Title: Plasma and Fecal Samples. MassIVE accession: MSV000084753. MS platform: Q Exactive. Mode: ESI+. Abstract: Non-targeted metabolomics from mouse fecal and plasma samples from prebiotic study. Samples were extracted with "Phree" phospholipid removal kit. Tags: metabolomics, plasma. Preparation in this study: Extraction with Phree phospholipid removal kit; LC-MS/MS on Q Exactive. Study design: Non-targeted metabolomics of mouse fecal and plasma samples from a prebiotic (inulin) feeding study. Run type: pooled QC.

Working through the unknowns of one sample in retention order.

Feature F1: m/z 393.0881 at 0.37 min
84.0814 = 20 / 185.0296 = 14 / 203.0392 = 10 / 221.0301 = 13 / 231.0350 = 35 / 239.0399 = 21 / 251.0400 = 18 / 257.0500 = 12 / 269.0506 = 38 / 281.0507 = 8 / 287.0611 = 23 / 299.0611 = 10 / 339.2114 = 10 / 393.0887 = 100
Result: Neutral losses: C6H10O5 to 231.0350. Fragments with one fitting formula: 84.0814 C5H10N+. No confident formula. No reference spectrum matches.

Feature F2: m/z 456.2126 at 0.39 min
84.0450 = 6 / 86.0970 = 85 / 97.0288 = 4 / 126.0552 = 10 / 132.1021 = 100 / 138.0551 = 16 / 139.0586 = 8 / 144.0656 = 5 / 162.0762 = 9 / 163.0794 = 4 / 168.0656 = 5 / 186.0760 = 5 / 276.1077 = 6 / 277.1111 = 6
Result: Fragments with one fitting formula: 168.0656 C8H10NO3+, 144.0656 C6H10NO3+, 138.0551 C7H8NO2+, 132.1021 C6H14NO2+, 126.0552 C6H8NO2+, 86.0970 C5H12N+, 84.0450 C4H6NO+. No confident formula. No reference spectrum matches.

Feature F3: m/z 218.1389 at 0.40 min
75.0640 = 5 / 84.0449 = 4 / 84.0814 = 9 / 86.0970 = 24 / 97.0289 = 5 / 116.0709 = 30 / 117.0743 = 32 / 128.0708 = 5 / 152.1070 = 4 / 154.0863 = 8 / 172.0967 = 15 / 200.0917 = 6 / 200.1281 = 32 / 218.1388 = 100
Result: Ion formula C10H20NO4+; adduct and structure open. Estimated probability 1.00.
Peak assignments: 84.0449 C4H6NO+; 84.0814 C5H10N+; 86.0970 C5H12N+; 97.0289 C5H5O2+; 116.0709 C5H10NO2+; 128.0708 C6H10NO2+ (C4H10O2 lost); 152.1070 C9H14NO+ (CH6O3 lost); 154.0863 C8H12NO2+ (C2H8O2 lost); 172.0967 C8H14NO3+ (C2H6O lost); 200.1281 C10H18NO3+ (H2O lost); 218.1388 C10H20NO4+ precursor
Candidates for C10H21NO5 [M+H-H2O]+, with the chance of each: 0.10 2-(butylamino)-3,4,5,6-tetrahydroxyhexanal, CCCCNC(C=O)C(O)C(O)C(O)CO; 0.90 none of these

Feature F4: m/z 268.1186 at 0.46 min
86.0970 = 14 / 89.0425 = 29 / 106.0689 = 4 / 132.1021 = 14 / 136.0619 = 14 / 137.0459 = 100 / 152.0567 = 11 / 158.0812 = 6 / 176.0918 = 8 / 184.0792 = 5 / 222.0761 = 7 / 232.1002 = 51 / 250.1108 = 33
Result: Fragments with one fitting formula: 158.0812 C7H12NO3+, 137.0459 C5H5N4O+, 136.0619 C5H6N5+, 132.1021 C6H14NO2+, 86.0970 C5H12N+. No confident formula. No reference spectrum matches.

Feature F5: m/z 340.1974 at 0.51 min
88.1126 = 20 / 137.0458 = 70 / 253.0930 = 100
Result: Fragments with one fitting formula: 137.0458 C5H5N4O+, 88.1126 C5H14N+. No confident formula. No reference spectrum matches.

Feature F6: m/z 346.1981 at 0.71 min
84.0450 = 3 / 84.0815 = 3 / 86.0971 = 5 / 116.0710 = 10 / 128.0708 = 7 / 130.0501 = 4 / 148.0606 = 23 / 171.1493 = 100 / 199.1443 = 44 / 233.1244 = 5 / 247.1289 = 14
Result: Tentatively Val-Val-Glu, CC(C)C(N)C(=O)NC(C(=O)NC(CCC(=O)O)C(=O)O)C(C)C or a related isomer (C15H27N3O6, [M+H]+). Likely class: Polypeptides. Estimated probability 0.53.
Peak assignments: 86.0971 C5H12N+; 116.0710 C5H10NO2+; 128.0708 C6H10NO2+; 130.0501 C5H8NO3+; 148.0606 C5H10NO4+; 171.1493 C9H19N2O+; 199.1443 C10H19N2O2+; 247.1289 C10H19N2O5+ (C5H9NO lost)
Candidates for C15H27N3O6 [M+H]+, with the chance of each: 0.53 Val-Val-Glu, CC(C)C(N)C(=O)NC(C(=O)NC(CCC(=O)O)C(=O)O)C(C)C; 0.47 none of these

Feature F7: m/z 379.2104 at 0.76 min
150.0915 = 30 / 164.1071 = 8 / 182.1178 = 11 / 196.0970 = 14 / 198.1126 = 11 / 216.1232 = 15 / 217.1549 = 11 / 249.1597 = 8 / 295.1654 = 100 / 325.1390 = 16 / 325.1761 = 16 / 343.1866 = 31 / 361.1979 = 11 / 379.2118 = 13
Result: Fragments with one fitting formula: 164.1071 C10H14NO+, 150.0915 C9H12NO+. No confident formula. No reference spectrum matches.

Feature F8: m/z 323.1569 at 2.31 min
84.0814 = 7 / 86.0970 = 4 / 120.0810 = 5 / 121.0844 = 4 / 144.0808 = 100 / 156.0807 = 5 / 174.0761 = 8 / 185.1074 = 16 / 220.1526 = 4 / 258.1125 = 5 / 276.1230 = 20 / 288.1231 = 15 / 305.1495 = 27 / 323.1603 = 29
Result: Best ion formula, uncertain: C14H24N2NaO5+. Another ion of the same compound would help confirm this. Estimated probability 0.56.
Peak assignments: 84.0814 C5H10N+; 86.0970 C5H12N+; 120.0810 C8H10N+; 144.0808 C10H10N+; 156.0807 C11H10N+; 174.0761 C7H12NO4+; 185.1074 C12H13N2+; 323.1603 C14H24N2NaO5+ precursor

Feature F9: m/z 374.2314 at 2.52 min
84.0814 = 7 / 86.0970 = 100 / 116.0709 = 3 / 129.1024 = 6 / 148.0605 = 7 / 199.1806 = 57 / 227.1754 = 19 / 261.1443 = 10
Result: Fragments with one fitting formula: 129.1024 C6H13N2O+, 86.0970 C5H12N+, 84.0814 C5H10N+. No confident formula. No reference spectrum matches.

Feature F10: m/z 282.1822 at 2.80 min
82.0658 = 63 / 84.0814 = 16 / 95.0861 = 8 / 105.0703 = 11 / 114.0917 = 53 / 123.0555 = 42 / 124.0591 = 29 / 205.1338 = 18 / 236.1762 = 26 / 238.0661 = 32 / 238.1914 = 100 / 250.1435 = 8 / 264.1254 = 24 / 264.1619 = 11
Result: Neutral losses: CH2O2 to 236.1762. Fragments with one fitting formula: 123.0555 C6H7N2O+, 114.0917 C6H12NO+, 105.0703 C8H9+, 95.0861 C7H11+, 84.0814 C5H10N+, 82.0658 C5H8N+. Candidate ion formulas, none certain: C14H24N3O3+ (score 0.29, explains 75%). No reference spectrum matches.

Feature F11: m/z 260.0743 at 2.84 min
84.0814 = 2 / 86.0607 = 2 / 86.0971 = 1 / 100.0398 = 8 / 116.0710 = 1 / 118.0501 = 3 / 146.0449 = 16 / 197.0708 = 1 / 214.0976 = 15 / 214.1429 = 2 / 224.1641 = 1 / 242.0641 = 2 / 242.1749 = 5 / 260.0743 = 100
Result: Fragments with one fitting formula: 118.0501 C4H8NO3+, 116.0710 C5H10NO2+, 100.0398 C4H6NO2+, 86.0607 C4H8NO+. No confident formula. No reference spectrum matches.

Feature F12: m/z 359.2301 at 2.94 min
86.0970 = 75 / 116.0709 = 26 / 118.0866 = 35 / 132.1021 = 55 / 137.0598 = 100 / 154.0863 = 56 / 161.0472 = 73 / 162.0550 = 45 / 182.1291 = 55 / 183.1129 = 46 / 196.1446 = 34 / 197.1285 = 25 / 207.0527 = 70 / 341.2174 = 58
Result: Likely formula C16H30N4O5 ([M+H]+, ion C16H31N4O5+). This scan alone may not settle the call. Estimated probability 0.84.
Peak assignments: 86.0970 C5H12N+; 116.0709 C5H10NO2+; 118.0866 C5H12NO2+; 132.1021 C6H14NO2+; 137.0598 C8H9O2+; 154.0863 C8H12NO2+; 161.0472 C9H7NO2+•; 162.0550 C9H8NO2+; 182.1291 C9H16N3O+; 183.1129 C9H15N2O2+; 196.1446 C10H18N3O+; 197.1285 C10H17N2O2+; 341.2174 C16H29N4O4+ (H2O lost)

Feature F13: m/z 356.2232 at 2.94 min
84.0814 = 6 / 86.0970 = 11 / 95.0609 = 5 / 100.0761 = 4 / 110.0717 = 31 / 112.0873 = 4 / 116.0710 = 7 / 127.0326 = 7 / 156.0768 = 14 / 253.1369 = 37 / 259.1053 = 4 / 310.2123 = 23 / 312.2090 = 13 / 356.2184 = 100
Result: Fragments with one fitting formula: 156.0768 C6H10N3O2+, 116.0710 C5H10NO2+, 100.0761 C5H10NO+, 95.0609 C5H7N2+, 86.0970 C5H12N+, 84.0814 C5H10N+. No confident formula. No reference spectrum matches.

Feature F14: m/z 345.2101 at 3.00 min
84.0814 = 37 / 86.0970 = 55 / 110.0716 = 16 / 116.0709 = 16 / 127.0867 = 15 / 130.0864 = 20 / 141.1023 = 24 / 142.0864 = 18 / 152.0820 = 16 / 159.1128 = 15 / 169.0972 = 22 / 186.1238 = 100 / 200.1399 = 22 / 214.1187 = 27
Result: Fragments with one fitting formula: 142.0864 C7H12NO2+, 141.1023 C7H13N2O+, 130.0864 C6H12NO2+, 127.0867 C6H11N2O+, 116.0709 C5H10NO2+, 86.0970 C5H12N+, 84.0814 C5H10N+. No confident formula. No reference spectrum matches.

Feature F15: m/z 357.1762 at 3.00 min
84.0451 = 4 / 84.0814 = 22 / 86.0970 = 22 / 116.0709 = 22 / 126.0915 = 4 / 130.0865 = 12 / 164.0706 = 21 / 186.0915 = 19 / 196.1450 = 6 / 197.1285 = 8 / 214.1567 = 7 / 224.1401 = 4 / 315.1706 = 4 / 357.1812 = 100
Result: Fragments with one fitting formula: 130.0865 C6H12NO2+, 126.0915 C7H12NO+, 116.0709 C5H10NO2+, 86.0970 C5H12N+, 84.0814 C5H10N+, 84.0451 C4H6NO+. Candidate ion formulas, none certain: C15H25N4O6+ (score 0.11, explains 90%). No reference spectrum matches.

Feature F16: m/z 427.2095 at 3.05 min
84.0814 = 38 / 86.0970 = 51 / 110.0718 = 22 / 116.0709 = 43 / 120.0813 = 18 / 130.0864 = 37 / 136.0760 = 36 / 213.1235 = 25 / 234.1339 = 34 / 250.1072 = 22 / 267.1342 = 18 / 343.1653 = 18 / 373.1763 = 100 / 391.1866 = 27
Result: Best ion formula, uncertain: C20H31N2O8+. Estimated probability 0.50.
Peak assignments: 84.0814 C5H10N+; 86.0970 C5H12N+; 116.0709 C5H10NO2+; 120.0813 C8H10N+; 130.0864 C6H12NO2+; 136.0760 C8H10NO+; 213.1235 C10H17N2O3+; 234.1339 C10H20NO5+; 250.1072 C13H16NO4+; 267.1342 C13H19N2O4+; 343.1653 C19H23N2O4+ (CH8O4 lost); 373.1763 C20H25N2O5+ (3 H2O lost); 391.1866 C20H27N2O6+ (2 H2O lost)

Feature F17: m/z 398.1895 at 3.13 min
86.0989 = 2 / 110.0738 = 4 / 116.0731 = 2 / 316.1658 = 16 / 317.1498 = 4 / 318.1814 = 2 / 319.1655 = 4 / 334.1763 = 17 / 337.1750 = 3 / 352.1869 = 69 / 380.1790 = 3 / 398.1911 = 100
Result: Best ion formula, uncertain: C18H28N3O7+. Estimated probability 0.64.
Peak assignments: 316.1658 C17H22N3O3+ (CH6O4 lost); 317.1498 C17H21N2O4+ (CH7NO3 lost); 319.1655 C17H23N2O4+ (CH5NO3 lost); 334.1763 C17H24N3O4+ (CH2O2 + H2O lost); 352.1869 C17H26N3O5+ (CH2O2 lost); 398.1911 C18H28N3O7+ precursor

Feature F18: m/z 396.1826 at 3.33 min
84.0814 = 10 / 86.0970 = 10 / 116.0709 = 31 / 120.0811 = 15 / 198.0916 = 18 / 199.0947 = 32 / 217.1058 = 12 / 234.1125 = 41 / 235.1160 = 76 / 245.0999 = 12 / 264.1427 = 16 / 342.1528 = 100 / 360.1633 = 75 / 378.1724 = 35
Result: Neutral losses: H2O to 378.1724. Fragments with one fitting formula: 120.0811 C8H10N+, 116.0709 C5H10NO2+, 86.0970 C5H12N+, 84.0814 C5H10N+. No confident formula. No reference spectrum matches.

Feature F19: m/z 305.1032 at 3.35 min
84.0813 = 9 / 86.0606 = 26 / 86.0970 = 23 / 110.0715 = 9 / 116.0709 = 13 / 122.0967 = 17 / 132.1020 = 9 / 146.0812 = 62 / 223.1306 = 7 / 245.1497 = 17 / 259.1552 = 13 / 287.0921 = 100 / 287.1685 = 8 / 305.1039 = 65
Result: Neutral losses: H2O to 287.0921. Fragments with one fitting formula: 132.1020 C6H14NO2+, 122.0967 C8H12N+, 116.0709 C5H10NO2+, 110.0715 C5H8N3+, 86.0970 C5H12N+, 86.0606 C4H8NO+, 84.0813 C5H10N+. No confident formula. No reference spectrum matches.

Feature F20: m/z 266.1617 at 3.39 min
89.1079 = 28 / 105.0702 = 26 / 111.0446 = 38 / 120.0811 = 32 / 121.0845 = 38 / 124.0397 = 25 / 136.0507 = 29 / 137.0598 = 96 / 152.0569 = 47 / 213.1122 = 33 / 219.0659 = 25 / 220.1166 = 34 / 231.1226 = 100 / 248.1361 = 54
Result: Fragments with one fitting formula: 120.0811 C8H10N+, 105.0702 C8H9+, 89.1079 C4H13N2+. No confident formula. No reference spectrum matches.

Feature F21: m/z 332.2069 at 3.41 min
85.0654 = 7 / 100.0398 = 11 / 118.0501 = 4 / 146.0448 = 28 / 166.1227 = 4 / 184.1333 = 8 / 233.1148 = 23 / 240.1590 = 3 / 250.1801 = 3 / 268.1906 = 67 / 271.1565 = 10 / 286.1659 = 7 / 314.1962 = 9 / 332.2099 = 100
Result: Neutral losses: H2O to 314.1962, C2H6O to 286.1659, CH2O2 + H2O to 268.1906. Fragments with one fitting formula: 166.1227 C10H16NO+, 118.0501 C4H8NO3+, 100.0398 C4H6NO2+, 85.0654 C5H9O+. No confident formula. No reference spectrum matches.

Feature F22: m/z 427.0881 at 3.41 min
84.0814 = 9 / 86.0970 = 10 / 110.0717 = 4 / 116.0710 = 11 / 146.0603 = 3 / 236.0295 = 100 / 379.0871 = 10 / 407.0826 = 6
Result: Fragments with one fitting formula: 116.0710 C5H10NO2+, 86.0970 C5H12N+, 84.0814 C5H10N+. No confident formula. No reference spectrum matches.

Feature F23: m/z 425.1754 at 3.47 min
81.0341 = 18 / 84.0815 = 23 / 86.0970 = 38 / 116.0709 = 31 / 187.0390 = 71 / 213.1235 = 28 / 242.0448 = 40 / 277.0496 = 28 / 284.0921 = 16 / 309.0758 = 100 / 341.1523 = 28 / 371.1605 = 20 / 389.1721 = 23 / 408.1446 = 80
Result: Fragments with one fitting formula: 116.0709 C5H10NO2+, 86.0970 C5H12N+, 84.0815 C5H10N+, 81.0341 C5H5O+. No confident formula. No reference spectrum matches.

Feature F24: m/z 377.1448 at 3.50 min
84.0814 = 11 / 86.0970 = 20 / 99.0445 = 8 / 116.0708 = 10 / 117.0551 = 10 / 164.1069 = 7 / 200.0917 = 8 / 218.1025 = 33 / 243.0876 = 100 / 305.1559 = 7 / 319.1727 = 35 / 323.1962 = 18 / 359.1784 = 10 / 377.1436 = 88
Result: Fragments with one fitting formula: 117.0551 C5H9O3+, 116.0708 C5H10NO2+, 99.0445 C5H7O2+, 86.0970 C5H12N+, 84.0814 C5H10N+. No confident formula. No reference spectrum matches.

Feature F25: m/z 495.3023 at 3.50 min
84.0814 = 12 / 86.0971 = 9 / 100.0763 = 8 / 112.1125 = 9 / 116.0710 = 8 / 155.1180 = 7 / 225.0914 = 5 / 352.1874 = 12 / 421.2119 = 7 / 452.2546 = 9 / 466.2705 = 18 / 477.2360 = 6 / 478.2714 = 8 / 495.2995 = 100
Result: Fragments with one fitting formula: 155.1180 C8H15N2O+, 116.0710 C5H10NO2+, 112.1125 C7H14N+, 100.0763 C5H10NO+, 86.0971 C5H12N+, 84.0814 C5H10N+. No confident formula. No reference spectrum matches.

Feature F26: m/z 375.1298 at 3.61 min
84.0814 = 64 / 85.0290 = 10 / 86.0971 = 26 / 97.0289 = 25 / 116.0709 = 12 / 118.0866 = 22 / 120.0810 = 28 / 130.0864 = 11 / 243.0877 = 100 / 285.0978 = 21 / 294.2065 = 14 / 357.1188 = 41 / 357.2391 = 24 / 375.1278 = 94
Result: Neutral losses: H2O to 357.1188, C5H8O4 to 243.0877. Candidate ion formulas, none certain: C17H19N4O6+ (score 0.78, explains 80%). The first would be C17H18N4O6 as [M+H]+. If C17H19N4O6+: assigned ions: 357.1188 C17H17N4O5+, 285.0978 C14H13N4O3+, 130.0864 C6H12NO2+, 120.0810 C8H10N+, 118.0866 C5H12NO2+, 116.0709 C5H10NO2+, 97.0289 C5H5O2+, 86.0971 C5H12N+, 85.0290 C4H5O2+, 84.0814 C5H10N+. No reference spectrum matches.

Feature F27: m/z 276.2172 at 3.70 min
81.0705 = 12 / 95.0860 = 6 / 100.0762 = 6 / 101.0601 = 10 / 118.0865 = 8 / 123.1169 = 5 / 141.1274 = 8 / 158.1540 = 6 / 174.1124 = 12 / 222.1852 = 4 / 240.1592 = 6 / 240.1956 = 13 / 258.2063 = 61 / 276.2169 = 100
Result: Likely formula C14H29NO4 ([M+H]+, ion C14H30NO4+). This scan alone may not settle the call. Estimated probability 0.79.
Peak assignments: 81.0705 C6H9+; 95.0860 C7H11+; 100.0762 C5H10NO+; 101.0601 C5H9O2+; 118.0865 C5H12NO2+; 123.1169 C9H15+; 141.1274 C9H17O+; 158.1540 C9H20NO+; 174.1124 C8H16NO3+; 222.1852 C14H24NO+ (3 H2O lost); 240.1956 C14H26NO2+ (2 H2O lost); 258.2063 C14H28NO3+ (H2O lost); 276.2169 C14H30NO4+ precursor

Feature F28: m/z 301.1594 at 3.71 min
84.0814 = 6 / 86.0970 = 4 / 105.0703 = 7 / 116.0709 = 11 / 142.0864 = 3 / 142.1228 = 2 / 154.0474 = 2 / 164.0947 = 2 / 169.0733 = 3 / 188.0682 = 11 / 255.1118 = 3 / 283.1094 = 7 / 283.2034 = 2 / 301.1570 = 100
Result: Fragments with one fitting formula: 142.1228 C8H16NO+, 142.0864 C7H12NO2+, 116.0709 C5H10NO2+, 105.0703 C8H9+, 86.0970 C5H12N+, 84.0814 C5H10N+. No confident formula. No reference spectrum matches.

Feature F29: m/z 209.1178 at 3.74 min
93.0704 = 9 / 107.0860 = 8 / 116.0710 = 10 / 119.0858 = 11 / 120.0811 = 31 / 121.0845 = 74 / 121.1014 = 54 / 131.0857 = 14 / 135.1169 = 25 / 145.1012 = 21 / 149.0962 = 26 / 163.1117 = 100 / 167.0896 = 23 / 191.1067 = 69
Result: Neutral losses: H2O to 191.1067, CH2O2 to 163.1117, C2H4O2 to 149.0962, C2H2O3 to 135.1169. Fragments with one fitting formula: 149.0962 C10H13O+, 145.1012 C11H13+, 135.1169 C10H15+, 131.0857 C10H11+, 121.1014 C9H13+, 119.0858 C9H11+, 107.0860 C8H11+, 93.0704 C7H9+. No confident formula. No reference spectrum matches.
